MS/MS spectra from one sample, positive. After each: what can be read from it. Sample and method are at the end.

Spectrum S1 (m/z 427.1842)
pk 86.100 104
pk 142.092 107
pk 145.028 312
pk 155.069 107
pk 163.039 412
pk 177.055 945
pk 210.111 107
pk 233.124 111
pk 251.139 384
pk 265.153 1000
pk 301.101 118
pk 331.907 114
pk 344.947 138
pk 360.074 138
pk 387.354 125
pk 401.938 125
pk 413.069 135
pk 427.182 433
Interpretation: Ion C23H27N2O6+, likely [M+H]+ of C23H26N2O6; structure open. Confidence 0.74. Elutes at 192 s.
Candidates for C23H26N2O6 [M+H]+, with the chance of each: COc1cc(C=CC(=O)NCCCCNC(=O)C=Cc2ccc(O)c(O)c2)ccc1O (in silico) 0.09; COc1cc(C=CC(=O)NCCCCNC(=O)C=Cc2ccc(O)cc2O)ccc1O (in silico) 0.05; O=C(C=Cc1ccc(O)c(O)c1)NCCCCCNC(=O)C=Cc1ccc(O)c(O)c1 0.04; other 0.82
Peaks: 145.028 C9H5O2+; 163.039 C9H7O3+; 177.055 C10H9O3+; 251.139 C13H19N2O3+; 265.153 C14H21N2O3+; 427.182 precursor

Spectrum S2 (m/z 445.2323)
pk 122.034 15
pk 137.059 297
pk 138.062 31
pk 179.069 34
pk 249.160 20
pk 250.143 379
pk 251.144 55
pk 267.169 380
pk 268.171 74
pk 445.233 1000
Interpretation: Tentatively JBIR-94, COc1cc(CCC(=O)NCCCCNC(=O)CCc2ccc(O)c(OC)c2)ccc1O (C24H32N2O6, [M+H]+). Confidence 0.67. Elutes at 187 s.
Candidates for C24H32N2O6 [M+H]+, with the chance of each: JBIR-94, COc1cc(CCC(=O)NCCCCNC(=O)CCc2ccc(O)c(OC)c2)ccc1O 0.67; other 0.33
Peaks: 137.059 C8H9O2+; 249.160 C14H21N2O2+; 250.143 C14H20NO3+; 267.169 C14H23N2O3+; 445.233 precursor

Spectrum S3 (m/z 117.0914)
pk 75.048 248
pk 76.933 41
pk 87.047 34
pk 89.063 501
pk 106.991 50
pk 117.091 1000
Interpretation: Ion formula C6H13O2+; adduct and structure open. This scan alone may not settle the call. Elutes at 194 s.

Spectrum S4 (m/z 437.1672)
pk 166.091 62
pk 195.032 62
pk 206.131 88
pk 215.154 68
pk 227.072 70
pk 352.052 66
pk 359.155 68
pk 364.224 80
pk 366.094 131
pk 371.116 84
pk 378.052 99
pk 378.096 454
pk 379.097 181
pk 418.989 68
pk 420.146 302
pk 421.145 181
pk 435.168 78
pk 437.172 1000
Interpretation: Best ion formula, uncertain: C24H25N2O6+. This scan alone may not settle the call. Confidence 0.71. Elutes at 191 s.
Peaks: 215.154 C14H19N2+; 227.072 C14H11O3+; 366.094 C20H16NO6+ (C4H9N lost); 378.096 C21H16NO6+ (C3H9N lost); 420.146 C24H22NO6+ (NH3 lost)

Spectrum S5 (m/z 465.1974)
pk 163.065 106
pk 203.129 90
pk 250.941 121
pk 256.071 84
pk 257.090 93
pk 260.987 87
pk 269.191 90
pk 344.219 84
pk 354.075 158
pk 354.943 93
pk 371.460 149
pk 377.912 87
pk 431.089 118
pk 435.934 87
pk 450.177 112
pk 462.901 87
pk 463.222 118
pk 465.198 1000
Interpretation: Best ion formula, uncertain: C24H30N2NaO6+. This ion alone may not settle the call. Elutes at 191 s.

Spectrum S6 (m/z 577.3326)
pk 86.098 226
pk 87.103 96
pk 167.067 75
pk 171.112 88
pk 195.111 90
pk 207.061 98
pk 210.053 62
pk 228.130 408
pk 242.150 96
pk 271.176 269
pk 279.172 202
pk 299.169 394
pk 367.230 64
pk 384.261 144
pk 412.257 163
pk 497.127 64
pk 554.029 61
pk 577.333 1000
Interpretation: Best ion formula, uncertain: C28H45N6O7+. Confidence 0.53. Elutes at 187 s.
Candidates for C28H44N6O7 [M+H]+, with the chance of each: CCC(C)C(NC(=O)C(C)NC(=O)C(CC(C)C)NC(=O)C(N)CC(N)=O)C(=O)NC(Cc1ccccc1)C(=O)O (in silico) 0.06; CCC(C)C(NC(=O)C(N)CCC(N)=O)C(=O)NCC(=O)NC(CC(C)C)C(=O)NC(Cc1ccccc1)C(=O)O 0.04; CCC(C)C(N)C(=O)NC(C)C(=O)NC(CC(N)=O)C(=O)NC(CC(C)C)C(=O)NC(Cc1ccccc1)C(=O)O (in silico) 0.03; other 0.87
Peaks: 171.112 C8H15N2O2+; 228.130 C5H18N5O5+; 242.150 C11H20N3O3+; 271.176 C12H23N4O3+; 384.261 C18H34N5O4+; 577.333 precursor

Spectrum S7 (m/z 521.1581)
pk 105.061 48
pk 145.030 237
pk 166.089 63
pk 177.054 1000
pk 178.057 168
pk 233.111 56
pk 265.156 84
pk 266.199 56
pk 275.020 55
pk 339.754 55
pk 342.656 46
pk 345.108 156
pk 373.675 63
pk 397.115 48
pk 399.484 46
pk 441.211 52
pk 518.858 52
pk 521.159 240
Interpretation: Ion C24H29N2O9S+, likely [M+H]+ of C24H28N2O9S; structure open. This scan alone may not settle the call. Confidence 0.74. Elutes at 185 s.
Peaks: 145.030 C9H5O2+; 166.089 C6H16NO2S+; 177.054 C10H9O3+; 233.111 C13H17N2S+; 521.159 precursor

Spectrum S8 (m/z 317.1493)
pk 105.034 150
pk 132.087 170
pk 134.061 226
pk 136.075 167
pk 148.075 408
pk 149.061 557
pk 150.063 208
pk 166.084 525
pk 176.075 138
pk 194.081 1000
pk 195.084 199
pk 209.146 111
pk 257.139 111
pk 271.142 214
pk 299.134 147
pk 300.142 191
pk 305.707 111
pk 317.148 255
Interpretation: Ion C17H21N2O4+, likely [M+H]+ of C17H20N2O4; structure open. Confidence 0.76. Elutes at 195 s.
Peaks: 105.034 C7H5O+; 134.061 C8H8NO+; 136.075 C8H10NO+; 148.075 C9H10NO+; 149.061 C9H9O2+; 194.081 C10H12NO3+; 271.142 C16H19N2O2+ (CH2O2 lost); 317.148 precursor

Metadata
Sample origin: Homo sapiens
MS platform: impact
Preparation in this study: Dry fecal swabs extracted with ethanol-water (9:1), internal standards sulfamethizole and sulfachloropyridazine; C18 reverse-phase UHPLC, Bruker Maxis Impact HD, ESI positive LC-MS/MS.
Sample: time: day 18; clinical group: healthy; method: C18 reverse phase, ESI positive, Maxis Impact HD; material: feces; extract: ethanol-water (9:1)
Title: Malawi Legume Study
